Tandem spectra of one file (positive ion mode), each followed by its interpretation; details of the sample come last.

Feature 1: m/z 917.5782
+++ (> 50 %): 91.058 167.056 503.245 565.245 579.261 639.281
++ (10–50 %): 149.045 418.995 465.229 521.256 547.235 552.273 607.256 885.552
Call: Neutral losses: CH4O to 885.552. Small ions: 149.045 C5H9O5+. Elutes at 11.5 min.

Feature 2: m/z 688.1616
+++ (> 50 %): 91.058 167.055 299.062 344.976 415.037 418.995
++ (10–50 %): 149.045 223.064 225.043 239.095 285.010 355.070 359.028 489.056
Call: Reads as siloxane background ion. Elutes at 11.5 min.

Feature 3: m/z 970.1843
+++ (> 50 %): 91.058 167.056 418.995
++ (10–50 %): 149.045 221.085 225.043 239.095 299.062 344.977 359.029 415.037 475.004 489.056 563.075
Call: Reads as siloxane background ion. Elutes at 11.6 min.

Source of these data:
Source given for the study: environmental samples
Acquired on: Q Exactive
Preparation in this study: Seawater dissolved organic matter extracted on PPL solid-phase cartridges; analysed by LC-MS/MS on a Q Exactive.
Material: seawater dissolved organic matter (PPL extract)
Extract: PPL solid phase extraction
Setting: coastal survey (SMART)
Project: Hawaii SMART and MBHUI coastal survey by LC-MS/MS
Tags: DOM, Hawaii, Non-targeted LC-MS/MS
MassIVE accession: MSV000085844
